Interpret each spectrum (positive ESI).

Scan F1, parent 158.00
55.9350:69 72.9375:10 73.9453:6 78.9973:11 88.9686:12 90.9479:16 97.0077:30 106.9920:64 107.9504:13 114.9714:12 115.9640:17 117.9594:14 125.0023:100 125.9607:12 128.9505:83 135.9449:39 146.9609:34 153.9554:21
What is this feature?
Likely inorganic or metal-containing ion. Confidence 0.80. It comes off at 2.8 min.

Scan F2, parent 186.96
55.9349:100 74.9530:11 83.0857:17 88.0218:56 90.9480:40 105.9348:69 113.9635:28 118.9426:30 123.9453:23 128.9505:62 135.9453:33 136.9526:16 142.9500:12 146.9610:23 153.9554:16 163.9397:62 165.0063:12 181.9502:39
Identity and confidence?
Likely inorganic or metal-containing ion. Confidence 0.80. It comes off at 2.8 min.

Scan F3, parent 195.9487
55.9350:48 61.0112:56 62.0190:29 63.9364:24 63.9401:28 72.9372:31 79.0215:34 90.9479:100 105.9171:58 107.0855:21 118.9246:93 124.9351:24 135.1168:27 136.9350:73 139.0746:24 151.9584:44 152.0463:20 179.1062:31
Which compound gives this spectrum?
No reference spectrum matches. No confident formula. It comes off at 2.8 min.

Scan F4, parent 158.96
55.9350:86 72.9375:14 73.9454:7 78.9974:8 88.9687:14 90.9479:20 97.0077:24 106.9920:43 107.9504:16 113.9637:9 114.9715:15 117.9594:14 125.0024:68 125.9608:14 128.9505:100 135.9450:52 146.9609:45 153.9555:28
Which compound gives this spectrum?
Likely inorganic or metal-containing ion. Confidence 0.80. It comes off at 2.8 min.

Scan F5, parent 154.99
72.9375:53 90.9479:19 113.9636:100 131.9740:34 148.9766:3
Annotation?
Likely inorganic or metal-containing ion. Confidence 0.80. It comes off at 2.8 min.

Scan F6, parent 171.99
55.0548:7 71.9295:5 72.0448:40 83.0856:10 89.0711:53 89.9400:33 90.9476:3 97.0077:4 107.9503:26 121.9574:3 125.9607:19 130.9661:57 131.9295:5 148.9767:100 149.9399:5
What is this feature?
Likely inorganic or metal-containing ion. Confidence 0.80. It comes off at 2.8 min.

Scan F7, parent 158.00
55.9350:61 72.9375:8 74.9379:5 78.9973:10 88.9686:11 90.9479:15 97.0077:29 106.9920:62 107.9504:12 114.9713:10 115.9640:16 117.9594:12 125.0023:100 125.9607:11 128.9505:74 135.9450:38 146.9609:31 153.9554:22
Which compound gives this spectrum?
Likely inorganic or metal-containing ion. Confidence 0.80. It comes off at 2.8 min.

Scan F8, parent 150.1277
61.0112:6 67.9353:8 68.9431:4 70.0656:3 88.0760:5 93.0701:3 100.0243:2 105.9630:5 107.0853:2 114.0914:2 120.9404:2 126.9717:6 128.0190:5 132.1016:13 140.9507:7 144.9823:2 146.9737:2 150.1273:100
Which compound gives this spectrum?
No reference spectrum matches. No confident formula. Small ions: 107.0853 C8H11+, 93.0701 C7H9+, 70.0656 C4H8N+. Possible markers: 70.0656 (proline immonium). It comes off at 2.8 min.

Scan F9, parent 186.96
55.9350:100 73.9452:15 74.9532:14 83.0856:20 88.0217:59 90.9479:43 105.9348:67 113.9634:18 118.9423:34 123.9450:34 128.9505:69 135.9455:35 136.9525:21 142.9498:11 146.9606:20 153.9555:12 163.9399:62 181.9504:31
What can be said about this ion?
Likely inorganic or metal-containing ion. Confidence 0.80. It comes off at 2.8 min.

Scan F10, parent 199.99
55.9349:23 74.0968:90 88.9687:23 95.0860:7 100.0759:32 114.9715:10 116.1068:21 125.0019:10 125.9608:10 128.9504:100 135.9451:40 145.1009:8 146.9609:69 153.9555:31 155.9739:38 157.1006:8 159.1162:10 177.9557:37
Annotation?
Reads as iron adduct ion (FeC4H13O3Cl+). Confidence 0.94. It comes off at 2.8 min.

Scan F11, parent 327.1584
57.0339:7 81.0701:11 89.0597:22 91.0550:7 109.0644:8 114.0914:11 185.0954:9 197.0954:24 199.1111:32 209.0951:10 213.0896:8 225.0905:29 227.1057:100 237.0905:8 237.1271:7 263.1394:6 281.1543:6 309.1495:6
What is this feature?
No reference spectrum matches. No confident formula. Small ions: 114.0914 C6H12NO+, 89.0597 C4H9O2+, 81.0701 C6H9+. Possible markers: 89.0597 (polyethylene glycol unit). It comes off at 2.8 min.

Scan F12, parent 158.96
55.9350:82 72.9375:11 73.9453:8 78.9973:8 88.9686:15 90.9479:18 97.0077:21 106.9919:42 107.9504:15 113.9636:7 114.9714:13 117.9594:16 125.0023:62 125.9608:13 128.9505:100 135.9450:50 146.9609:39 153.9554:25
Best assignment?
Likely inorganic or metal-containing ion. Confidence 0.80. It comes off at 2.8 min.

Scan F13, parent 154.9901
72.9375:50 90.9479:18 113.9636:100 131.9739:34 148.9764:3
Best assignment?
Likely inorganic or metal-containing ion. Confidence 0.80. It comes off at 2.9 min.

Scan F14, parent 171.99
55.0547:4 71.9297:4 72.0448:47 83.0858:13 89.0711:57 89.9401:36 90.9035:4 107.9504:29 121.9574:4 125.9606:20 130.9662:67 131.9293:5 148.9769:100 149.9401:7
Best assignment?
Likely inorganic or metal-containing ion. Confidence 0.80. It comes off at 2.9 min.

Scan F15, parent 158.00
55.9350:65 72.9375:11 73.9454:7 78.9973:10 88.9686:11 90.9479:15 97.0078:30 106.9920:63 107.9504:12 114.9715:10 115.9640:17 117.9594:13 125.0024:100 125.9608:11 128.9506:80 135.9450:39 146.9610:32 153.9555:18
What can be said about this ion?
Likely inorganic or metal-containing ion. Confidence 0.80. It comes off at 2.9 min.

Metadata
Sample origin: Euphorbiaceae
Acquired on: Q-Exactive Plus
Preparation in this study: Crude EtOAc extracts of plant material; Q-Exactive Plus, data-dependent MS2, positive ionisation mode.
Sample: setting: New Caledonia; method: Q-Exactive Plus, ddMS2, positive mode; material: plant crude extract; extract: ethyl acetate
Study: New Caledonian Euphorbiaceae part1
Tags: euphorbiaceae, new-caledonia
Accession: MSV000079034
